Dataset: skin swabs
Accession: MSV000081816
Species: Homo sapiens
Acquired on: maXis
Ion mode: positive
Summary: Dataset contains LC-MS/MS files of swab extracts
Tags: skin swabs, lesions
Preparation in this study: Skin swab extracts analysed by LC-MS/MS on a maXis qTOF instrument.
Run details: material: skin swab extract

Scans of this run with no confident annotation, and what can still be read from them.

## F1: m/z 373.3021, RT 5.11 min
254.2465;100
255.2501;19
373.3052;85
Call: Likely CCCCCCCCCCCCCC(=O)NCCN(CCO)CC(=O)O or a close isomer (C20H40N2O4, [M+H]+). Likely class: Carboxylic acids and derivatives. Confidence 0.81.
Structure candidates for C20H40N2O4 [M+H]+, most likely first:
- CCCCCCCCCCCCCC(=O)NCCN(CCO)CC(=O)O: 0.81
- not listed: 0.19
Annotated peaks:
- m/z 254.2465 C16H32NO+ loss of C4H9NO3
- m/z 373.3052 C20H41N2O4+ (precursor)

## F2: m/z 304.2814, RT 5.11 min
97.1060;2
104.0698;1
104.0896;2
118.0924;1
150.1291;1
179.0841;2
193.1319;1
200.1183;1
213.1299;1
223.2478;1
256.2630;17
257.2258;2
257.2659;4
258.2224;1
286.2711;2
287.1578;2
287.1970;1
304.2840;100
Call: Losses from the precursor: H2O to 286.2711. Low-mass fragments fit 104.0698 C4H10NO2+. Tentative formulas, best first: C17H38NO3+ 0.15.

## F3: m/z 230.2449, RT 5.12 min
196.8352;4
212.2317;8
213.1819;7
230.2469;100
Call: Ion formula C14H32NO+; adduct and structure open. This scan alone may not settle the call.

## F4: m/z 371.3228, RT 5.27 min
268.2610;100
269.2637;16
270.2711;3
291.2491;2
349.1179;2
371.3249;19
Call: Tentative composition C21H43N2O3+. Confidence 0.73.
Annotated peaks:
- m/z 268.2610 C17H34NO+ loss of C4H9NO2
- m/z 371.3249 C21H43N2O3+ (precursor)

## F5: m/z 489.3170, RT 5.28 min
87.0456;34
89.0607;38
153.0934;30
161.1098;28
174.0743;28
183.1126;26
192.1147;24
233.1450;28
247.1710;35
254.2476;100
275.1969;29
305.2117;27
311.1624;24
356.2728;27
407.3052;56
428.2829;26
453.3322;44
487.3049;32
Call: Tentative composition C29H45O6+. This scan alone may not settle the call. Much of the strong signal is not assigned to this ion.

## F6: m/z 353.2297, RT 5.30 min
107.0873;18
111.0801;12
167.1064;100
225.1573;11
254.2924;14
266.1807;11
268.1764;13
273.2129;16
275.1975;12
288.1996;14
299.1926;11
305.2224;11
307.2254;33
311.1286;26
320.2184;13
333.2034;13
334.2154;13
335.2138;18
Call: Tentative composition C20H33O5+. This scan alone may not settle the call. Confidence 0.79.
Annotated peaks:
- m/z 107.0873 C8H11+
- m/z 111.0801 C7H11O+
- m/z 167.1064 C10H15O2+ loss of C10H18O3
- m/z 275.1975 C18H27O2+ loss of C2H6O3
- m/z 307.2254 C19H31O3+ loss of CH2O2

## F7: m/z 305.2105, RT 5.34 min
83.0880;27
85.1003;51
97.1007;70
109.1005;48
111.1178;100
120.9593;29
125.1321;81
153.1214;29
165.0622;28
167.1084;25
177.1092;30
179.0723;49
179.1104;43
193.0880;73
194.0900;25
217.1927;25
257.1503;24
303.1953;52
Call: Tentative composition C19H29O3+.

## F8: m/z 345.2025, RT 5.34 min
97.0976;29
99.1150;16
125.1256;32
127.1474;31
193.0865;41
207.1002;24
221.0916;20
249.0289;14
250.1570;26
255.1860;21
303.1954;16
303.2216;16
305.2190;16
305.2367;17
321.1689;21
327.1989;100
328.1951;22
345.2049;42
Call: Low-mass fragments fit 127.1474 C9H19+, 99.1150 C7H15+.

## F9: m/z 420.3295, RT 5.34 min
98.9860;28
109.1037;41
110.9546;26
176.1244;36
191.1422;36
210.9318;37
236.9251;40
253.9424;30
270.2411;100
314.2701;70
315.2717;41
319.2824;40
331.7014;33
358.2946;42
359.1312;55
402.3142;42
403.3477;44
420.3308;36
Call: Ion formula C22H46NO6+; adduct and structure open. This scan alone may not settle the call. Much of the strong signal is not assigned to this ion.

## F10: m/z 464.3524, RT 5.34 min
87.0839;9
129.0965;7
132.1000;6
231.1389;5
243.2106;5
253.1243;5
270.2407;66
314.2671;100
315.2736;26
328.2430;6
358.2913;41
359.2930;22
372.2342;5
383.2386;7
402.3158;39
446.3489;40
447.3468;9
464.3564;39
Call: Likely formula C24H49NO7 ([M+H]+, ion C24H50NO7+). This scan alone may not settle the call. Confidence 0.76.
Structure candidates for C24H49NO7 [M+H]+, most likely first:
- CCCCCCCCCCCC(=O)N(CCOCCOCCO)CCOCCOCCO (in silico): 0.16
- not listed: 0.84
Annotated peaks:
- m/z 132.1000 C6H14NO2+
- m/z 231.1389 C15H19O2+
- m/z 243.2106 C18H27+
- m/z 270.2407 C16H32NO2+ loss of C8H18O5
- m/z 314.2671 C18H36NO3+ loss of C6H14O4
- m/z 358.2913 C20H40NO4+ loss of C4H10O3
- m/z 446.3489 C24H48NO6+ loss of H2O
- m/z 464.3564 C24H50NO7+ (precursor)

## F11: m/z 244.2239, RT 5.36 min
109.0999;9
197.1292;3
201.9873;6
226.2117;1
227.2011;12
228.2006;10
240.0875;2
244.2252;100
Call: Ion formula C14H30NO2+; adduct and structure open. This scan alone may not settle the call.

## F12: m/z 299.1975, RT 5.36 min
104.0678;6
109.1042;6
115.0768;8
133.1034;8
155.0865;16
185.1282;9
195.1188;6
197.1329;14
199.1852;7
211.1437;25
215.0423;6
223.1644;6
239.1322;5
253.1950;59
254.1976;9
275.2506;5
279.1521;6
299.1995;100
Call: Ion formula C20H27O2+; adduct and structure open. This scan alone may not settle the call. Confidence 0.91.
Annotated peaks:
- m/z 115.0768 C6H11O2+ loss of C14H16
- m/z 155.0865 C12H11+ loss of C8H16O2
- m/z 195.1188 C15H15+ loss of C5H12O2
- m/z 197.1329 C15H17+ loss of C5H10O2
- m/z 253.1950 C19H25+ loss of CH2O2
- m/z 299.1995 C20H27O2+ (precursor)

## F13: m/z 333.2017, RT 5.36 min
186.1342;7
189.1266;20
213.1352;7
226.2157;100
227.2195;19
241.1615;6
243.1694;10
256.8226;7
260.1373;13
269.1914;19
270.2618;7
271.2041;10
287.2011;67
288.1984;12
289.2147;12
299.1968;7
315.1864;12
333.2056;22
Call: Ion formula C20H29O4+; adduct and structure open. This scan alone may not settle the call.

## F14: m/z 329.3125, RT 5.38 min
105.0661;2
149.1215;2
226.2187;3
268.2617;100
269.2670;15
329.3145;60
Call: Likely N,N-dimethyl-3-(tetradecanoylamino)propan-1-amine oxide, CCCCCCCCCCCCCC(=O)NCCC[N+](C)(C)[O-] or a close isomer (C19H40N2O2, [M+H]+). Confidence 0.73.
Structure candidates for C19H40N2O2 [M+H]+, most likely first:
- N,N-dimethyl-3-(tetradecanoylamino)propan-1-amine oxide, CCCCCCCCCCCCCC(=O)NCCC[N+](C)(C)[O-]: 0.73
- not listed: 0.27
Annotated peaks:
- m/z 268.2617 C17H34NO+ loss of C2H7NO
- m/z 329.3145 C19H41N2O2+ (precursor)

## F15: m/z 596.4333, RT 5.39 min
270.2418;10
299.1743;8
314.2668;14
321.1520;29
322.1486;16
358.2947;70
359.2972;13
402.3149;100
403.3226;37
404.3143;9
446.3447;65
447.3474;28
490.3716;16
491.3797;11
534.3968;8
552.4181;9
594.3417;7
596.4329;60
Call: Likely formula C30H61NO10 ([M+H]+, ion C30H62NO10+). Confidence 0.80.
Structure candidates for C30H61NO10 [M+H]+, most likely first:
- CCCCCCCCCCCC(=O)N(CCOCCOCCOCCO)CCOCCOCCOCCOCCO (in silico): 0.16
- CCCCCCCCCCCC(=O)NCCOCCOCCOCCOCCOCCOCCOCCOCCO: 0.06
- not listed: 0.78
Annotated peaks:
- m/z 270.2418 C16H32NO2+
- m/z 314.2668 C18H36NO3+
- m/z 321.1520 C14H25O8+
- m/z 322.1486 C13H24NO8+
- m/z 358.2947 C20H40NO4+
- m/z 446.3447 C24H48NO6+ loss of C6H14O4
- m/z 490.3716 C26H52NO7+ loss of C4H10O3
- m/z 534.3968 C28H56NO8+ loss of C2H6O2
- m/z 596.4329 C30H62NO10+ (precursor)

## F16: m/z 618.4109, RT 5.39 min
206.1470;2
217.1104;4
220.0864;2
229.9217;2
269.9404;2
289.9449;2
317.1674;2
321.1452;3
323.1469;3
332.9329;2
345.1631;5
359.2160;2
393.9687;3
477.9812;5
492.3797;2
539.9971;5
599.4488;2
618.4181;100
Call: Tentative composition C30H61NNaO10+. This ion alone may not settle the call.

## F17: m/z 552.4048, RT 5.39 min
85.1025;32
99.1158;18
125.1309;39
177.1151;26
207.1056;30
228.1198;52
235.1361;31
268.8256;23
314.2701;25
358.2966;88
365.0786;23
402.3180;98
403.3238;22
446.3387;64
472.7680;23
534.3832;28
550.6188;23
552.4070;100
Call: Low-mass fragments fit 125.1309 C9H17+, 99.1158 C7H15+, 85.1025 C6H13+. Tentative formulas, best first: C35H54NO4+ 0.34.

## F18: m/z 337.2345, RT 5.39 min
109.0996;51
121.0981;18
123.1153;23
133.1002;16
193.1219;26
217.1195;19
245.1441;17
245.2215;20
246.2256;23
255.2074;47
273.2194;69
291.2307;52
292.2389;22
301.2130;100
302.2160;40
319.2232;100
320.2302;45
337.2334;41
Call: Tentative composition C20H33O4+. Confidence 0.80.
Annotated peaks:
- m/z 109.0996 C8H13+
- m/z 123.1153 C9H15+
- m/z 133.1002 C10H13+
- m/z 193.1219 C12H17O2+ loss of C8H16O2
- m/z 255.2074 C19H27+ loss of CH6O4
- m/z 273.2194 C19H29O+ loss of CH2O2 + H2O
- m/z 291.2307 C19H31O2+ loss of CH2O2
- m/z 301.2130 C20H29O2+ loss of 2 H2O
- m/z 319.2232 C20H31O3+ loss of H2O
- m/z 337.2334 C20H33O4+ (precursor)

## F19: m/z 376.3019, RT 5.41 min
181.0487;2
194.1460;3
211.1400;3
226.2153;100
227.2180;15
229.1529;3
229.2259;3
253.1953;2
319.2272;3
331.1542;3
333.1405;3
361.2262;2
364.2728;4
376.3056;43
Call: Tentative composition C20H42NO5+. This scan alone may not settle the call. Confidence 0.68.
Annotated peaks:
- m/z 226.2153 C14H28NO+ loss of C6H14O4
- m/z 376.3056 C20H42NO5+ (precursor)

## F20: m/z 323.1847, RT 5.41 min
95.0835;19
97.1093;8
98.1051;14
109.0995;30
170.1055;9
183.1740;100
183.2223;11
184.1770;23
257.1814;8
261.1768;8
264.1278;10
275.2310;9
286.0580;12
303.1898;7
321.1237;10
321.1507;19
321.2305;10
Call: Tentative composition C15H31O5S+. This ion alone may not settle the call. Confidence 0.52.
Annotated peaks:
- m/z 109.0995 C8H13+
- m/z 183.1740 C12H23O+ loss of C3H8O4S

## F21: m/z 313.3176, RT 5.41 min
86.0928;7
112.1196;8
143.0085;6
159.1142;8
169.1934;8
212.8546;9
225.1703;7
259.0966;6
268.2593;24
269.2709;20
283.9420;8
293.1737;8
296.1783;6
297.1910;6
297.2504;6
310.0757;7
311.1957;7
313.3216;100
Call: Tentative composition C19H41N2O+. This scan alone may not settle the call.

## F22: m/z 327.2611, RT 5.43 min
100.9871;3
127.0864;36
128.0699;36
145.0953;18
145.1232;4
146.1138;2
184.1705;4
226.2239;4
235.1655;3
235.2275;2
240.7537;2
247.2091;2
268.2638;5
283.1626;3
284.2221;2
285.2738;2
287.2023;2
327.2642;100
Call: Tentative composition C18H35N2O3+. Confidence 0.61.
Annotated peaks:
- m/z 127.0864 C6H11N2O+
- m/z 128.0699 C6H10NO2+ loss of C12H25NO
- m/z 145.0953 C6H13N2O2+ loss of C12H22O
- m/z 145.1232 C8H17O2+ loss of C10H18N2O
- m/z 184.1705 C11H22NO+ loss of C7H13NO2
- m/z 268.2638 C17H34NO+ loss of CHNO2
- m/z 284.2221 C16H30NO3+ loss of C2H5N
- m/z 327.2642 C18H35N2O3+ (precursor)

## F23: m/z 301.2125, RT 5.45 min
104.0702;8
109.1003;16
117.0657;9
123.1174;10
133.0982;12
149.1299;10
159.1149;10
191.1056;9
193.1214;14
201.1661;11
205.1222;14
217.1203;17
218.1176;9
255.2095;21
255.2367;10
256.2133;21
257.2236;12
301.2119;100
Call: Losses from the precursor: CO2 to 257.2236, CH2O2 to 255.2095. Low-mass fragments fit 123.1174 C9H15+, 104.0702 C4H10NO2+.

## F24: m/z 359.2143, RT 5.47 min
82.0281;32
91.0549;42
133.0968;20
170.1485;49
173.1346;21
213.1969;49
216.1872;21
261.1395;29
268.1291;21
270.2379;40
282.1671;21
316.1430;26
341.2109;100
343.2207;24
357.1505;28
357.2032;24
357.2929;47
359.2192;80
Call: Tentative composition C20H32NaO4+. This scan alone may not settle the call. Much of the strong signal is not assigned to this ion.

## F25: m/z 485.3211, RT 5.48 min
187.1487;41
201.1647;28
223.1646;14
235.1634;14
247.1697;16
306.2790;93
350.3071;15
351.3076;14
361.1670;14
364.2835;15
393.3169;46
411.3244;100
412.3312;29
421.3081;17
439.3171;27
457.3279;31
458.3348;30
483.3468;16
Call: Ion formula C30H45O5+; adduct and structure open. This scan alone may not settle the call. Confidence 0.94.
Annotated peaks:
- m/z 187.1487 C14H19+
- m/z 201.1647 C15H21+
- m/z 247.1697 C16H23O2+
- m/z 351.3076 C26H39+ loss of C4H6O5
- m/z 393.3169 C28H41O+ loss of C2H4O4
- m/z 411.3244 C28H43O2+ loss of C2H2O3
- m/z 421.3081 C29H41O2+ loss of CH2O2 + H2O
- m/z 439.3171 C29H43O3+ loss of CH2O2
- m/z 457.3279 C29H45O4+ loss of CO
